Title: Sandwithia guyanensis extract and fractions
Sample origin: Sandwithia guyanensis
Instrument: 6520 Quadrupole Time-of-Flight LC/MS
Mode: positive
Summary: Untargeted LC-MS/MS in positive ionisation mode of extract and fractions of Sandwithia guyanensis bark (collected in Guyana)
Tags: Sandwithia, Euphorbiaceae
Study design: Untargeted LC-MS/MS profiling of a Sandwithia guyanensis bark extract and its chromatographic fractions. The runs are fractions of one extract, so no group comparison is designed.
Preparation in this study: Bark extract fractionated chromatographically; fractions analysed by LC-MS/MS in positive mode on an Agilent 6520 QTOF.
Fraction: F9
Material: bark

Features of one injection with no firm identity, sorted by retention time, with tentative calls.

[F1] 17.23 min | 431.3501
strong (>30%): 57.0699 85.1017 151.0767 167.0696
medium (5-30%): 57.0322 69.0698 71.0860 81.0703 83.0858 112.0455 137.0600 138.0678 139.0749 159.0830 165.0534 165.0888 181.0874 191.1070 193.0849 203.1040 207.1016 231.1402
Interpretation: Likely formula C28H46O3 ([M+H]+, ion C28H47O3+).
Structure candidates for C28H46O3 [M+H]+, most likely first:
CC(=CCC1=C(O)C(C)=C(C)C(=O)C1=O)CCCC(C)CCCC(C)CCCC(C)C, p=0.25
CC1=C(C)C2=C(CCC(C)(CCCC(C)CCCC(C)CCCC(C)C)O2)C(=O)C1=O, p=0.19
2-hexadecyl-2,7,8-trimethyl-3,4-dihydrochromene-5,6-dione, CCCCCCCCCCCCCCCCC1(C)CCC2=C(O1)C(C)=C(C)C(=O)C2=O, p=0.03
something else, p=0.53

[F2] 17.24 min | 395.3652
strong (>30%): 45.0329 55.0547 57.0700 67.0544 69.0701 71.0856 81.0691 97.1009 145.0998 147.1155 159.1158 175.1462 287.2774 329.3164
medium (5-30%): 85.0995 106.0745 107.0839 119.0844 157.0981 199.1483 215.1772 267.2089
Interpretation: Tentative composition C29H47+.

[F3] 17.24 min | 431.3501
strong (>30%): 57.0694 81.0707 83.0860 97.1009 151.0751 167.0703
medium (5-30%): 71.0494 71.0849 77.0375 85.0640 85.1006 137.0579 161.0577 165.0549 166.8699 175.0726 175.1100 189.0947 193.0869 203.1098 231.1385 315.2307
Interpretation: Likely formula C28H46O3 ([M+H]+, ion C28H47O3+).
Structure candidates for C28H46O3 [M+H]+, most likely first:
CC(=CCC1=C(O)C(C)=C(C)C(=O)C1=O)CCCC(C)CCCC(C)CCCC(C)C, p=0.30
Cc1c(O)cc2c(c1C=O)OC(C)(CCCC(C)CCCC(C)CCCC(C)C)CC2, p=0.10
CC(=O)Oc1ccc2c(c1)CCC(C)(CCCC(C)CCCC(C)CCCC(C)C)O2, p=0.06
Cc1cc(O)c(C=O)c2c1OC(C)(CCCC(C)CCCC(C)CCCC(C)C)CC2, p=0.03
something else, p=0.51

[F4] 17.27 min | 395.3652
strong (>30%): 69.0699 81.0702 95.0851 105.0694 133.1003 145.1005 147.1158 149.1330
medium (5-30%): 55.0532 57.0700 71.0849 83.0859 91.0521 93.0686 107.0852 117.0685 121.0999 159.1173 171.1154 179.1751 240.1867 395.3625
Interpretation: Fragment formulas: 149.1330 C11H17+, 145.1005 C11H13+, 133.1003 C10H13+, 95.0851 C7H11+, 81.0702 C6H9+, 69.0699 C5H9+. Likely formula C29H50O2 ([M+H-2H2O]+, ion C29H47+). Class: Steroids and steroid derivatives.

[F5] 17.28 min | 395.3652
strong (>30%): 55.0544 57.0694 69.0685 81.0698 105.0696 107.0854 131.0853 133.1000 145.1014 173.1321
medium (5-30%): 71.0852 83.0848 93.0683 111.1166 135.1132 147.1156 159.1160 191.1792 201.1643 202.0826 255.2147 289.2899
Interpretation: Likely formula C29H50O2 ([M+H-2H2O]+, ion C29H47+). Class: Steroids and steroid derivatives.

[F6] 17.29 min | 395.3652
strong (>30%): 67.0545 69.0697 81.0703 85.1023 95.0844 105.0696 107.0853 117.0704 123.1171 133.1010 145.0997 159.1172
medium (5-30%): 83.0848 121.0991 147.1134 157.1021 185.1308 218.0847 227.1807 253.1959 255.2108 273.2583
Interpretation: Fragment formulas: 159.1172 C12H15+, 133.1010 C10H13+, 107.0853 C8H11+, 81.0703 C6H9+. Likely formula C29H50O2 ([M+H-2H2O]+, ion C29H47+). Class: Steroids and steroid derivatives.

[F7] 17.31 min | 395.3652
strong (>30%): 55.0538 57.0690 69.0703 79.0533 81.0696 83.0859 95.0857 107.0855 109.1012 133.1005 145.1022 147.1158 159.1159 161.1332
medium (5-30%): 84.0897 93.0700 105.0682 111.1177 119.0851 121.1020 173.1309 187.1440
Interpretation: Likely formula C29H50O2 ([M+H-2H2O]+, ion C29H47+). Class: Steroids and steroid derivatives.

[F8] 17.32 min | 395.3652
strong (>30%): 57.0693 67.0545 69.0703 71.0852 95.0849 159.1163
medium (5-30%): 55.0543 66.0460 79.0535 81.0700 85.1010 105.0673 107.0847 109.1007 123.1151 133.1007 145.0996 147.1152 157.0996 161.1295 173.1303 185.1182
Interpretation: Likely formula C29H50O2 ([M+H-2H2O]+, ion C29H47+). Class: Steroids and steroid derivatives.

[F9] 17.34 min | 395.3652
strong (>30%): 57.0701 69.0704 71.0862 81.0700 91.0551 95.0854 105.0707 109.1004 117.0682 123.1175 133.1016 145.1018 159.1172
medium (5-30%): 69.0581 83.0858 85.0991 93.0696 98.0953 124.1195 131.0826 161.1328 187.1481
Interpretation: Main product ions: 133.1016 C10H13+, 109.1004 C8H13+, 95.0854 C7H11+, 71.0862 C5H11+, 69.0704 C5H9+, 57.0701 C4H9+. Likely formula C29H50O2 ([M+H-2H2O]+, ion C29H47+).

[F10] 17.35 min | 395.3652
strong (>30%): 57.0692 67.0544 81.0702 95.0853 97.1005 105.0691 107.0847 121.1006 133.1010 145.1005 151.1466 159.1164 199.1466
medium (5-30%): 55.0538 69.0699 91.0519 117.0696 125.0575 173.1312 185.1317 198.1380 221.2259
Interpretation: Assigned ions: 159.1164 C12H15+, 145.1005 C11H13+, 121.1006 C9H13+. Tentative composition C29H47+.

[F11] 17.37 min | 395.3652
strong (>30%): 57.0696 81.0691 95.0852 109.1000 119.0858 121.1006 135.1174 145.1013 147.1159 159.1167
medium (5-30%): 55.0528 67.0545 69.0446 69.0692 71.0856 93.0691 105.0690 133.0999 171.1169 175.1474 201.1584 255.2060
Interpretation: Likely formula C29H50O2 ([M+H-2H2O]+, ion C29H47+).

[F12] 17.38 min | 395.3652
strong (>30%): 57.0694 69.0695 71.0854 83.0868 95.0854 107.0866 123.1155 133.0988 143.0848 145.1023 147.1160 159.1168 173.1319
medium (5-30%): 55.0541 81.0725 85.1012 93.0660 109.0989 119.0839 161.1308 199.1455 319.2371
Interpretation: Composition C29H47+; not identified further. This scan alone may not settle the call.

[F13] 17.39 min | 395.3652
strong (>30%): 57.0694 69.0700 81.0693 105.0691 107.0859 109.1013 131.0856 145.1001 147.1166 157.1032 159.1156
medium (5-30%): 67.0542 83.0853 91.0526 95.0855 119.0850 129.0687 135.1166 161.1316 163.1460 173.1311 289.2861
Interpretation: Fragment formulas: 109.1013 C8H13+, 107.0859 C8H11+, 69.0700 C5H9+, 57.0694 C4H9+. Tentative composition C29H47+.

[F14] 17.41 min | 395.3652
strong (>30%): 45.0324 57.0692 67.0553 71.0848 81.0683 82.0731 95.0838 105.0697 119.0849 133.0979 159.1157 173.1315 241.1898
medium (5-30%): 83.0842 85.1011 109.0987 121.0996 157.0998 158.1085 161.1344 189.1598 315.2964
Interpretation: Composition C29H47+; not identified further. This scan alone may not settle the call.

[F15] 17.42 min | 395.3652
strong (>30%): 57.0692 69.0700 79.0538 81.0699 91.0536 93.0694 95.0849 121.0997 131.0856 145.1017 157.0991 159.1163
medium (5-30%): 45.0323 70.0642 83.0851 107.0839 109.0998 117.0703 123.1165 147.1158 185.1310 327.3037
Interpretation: Mass differences fit C5H8 to 327.3037. Low-mass fragments fit 95.0849 C7H11+, 91.0536 C7H7+, 69.0700 C5H9+. Commonly read as 91.0536 (benzyl or tropylium), though other structures fit.

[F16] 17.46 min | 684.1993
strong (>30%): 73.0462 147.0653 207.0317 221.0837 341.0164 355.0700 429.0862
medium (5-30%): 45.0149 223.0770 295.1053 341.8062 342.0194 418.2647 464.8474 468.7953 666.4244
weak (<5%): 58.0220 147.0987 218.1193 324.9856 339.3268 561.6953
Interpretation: Reads as siloxane background ion.

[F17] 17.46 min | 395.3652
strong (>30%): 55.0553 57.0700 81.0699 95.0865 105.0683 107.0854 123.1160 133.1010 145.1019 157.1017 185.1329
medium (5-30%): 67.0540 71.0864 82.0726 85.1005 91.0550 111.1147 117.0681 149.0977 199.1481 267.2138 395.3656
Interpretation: Tentative composition C29H47+.

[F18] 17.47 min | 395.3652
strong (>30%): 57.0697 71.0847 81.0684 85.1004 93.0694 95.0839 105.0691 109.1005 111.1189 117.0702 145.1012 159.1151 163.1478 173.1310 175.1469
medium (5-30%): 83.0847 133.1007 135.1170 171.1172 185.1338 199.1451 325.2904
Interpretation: Composition C29H47+; not identified further. This scan alone may not settle the call.

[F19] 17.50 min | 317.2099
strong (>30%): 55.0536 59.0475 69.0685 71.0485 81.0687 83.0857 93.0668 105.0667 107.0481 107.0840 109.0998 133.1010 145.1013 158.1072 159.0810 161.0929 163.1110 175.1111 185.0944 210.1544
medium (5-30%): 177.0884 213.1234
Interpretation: Likely formula C20H28O3 ([M+H]+, ion C20H29O3+).

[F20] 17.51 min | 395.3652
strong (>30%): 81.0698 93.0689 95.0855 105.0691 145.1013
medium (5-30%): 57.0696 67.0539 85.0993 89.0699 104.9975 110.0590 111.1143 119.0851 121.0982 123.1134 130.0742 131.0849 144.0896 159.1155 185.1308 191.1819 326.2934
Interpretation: Tentative composition C29H47+.

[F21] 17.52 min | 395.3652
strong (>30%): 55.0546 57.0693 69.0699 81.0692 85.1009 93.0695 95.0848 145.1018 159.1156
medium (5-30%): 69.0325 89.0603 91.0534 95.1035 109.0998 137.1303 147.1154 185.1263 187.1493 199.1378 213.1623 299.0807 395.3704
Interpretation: Assigned ions: 145.1018 C11H13+, 95.0848 C7H11+, 85.1009 C6H13+, 81.0692 C6H9+, 69.0699 C5H9+, 57.0693 C4H9+. Tentative composition C29H47+.

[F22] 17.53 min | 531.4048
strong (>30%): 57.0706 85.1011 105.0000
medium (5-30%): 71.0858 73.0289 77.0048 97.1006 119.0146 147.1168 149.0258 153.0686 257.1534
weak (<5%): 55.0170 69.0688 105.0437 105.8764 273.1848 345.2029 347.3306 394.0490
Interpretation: Fragment formulas: 105.0000 C3H5O2S+, 85.1011 C6H13+, 57.0706 C4H9+. [M+H]+ of C30H58O5S; probably CCCCCCCCCCCCOC(=O)CCSCCC(=O)OCCCCCCC(O)CCCCC or a near isomer. Class: Carboxylic acids and derivatives.
Structure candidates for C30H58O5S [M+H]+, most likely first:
Didodecyl 3,3'-sulphinylbispropionate, CCCCCCCCCCCCOC(=O)CC[S+]([O-])CCC(=O)OCCCCCCCCCCCC, p=0.30
CCCCCCCCCCCCOC(=O)CCSCCC(=O)OCCCCCCC(O)CCCCC, p=0.05
CCCCCCCCCCCCOC(=O)CCSCC(O)C(=O)OCCCCCCCCCCCC, p=0.04
CC(C)CCCCCCCCCOC(=O)CC[S+]([O-])CCC(=O)OCCCCCCCCCC(C)C (in silico), p=0.03
CCCCCCCCCCCCOC(=O)CCSCCC(=O)OCCCCCCCCCCCCO (in silico), p=0.03
something else, p=0.55
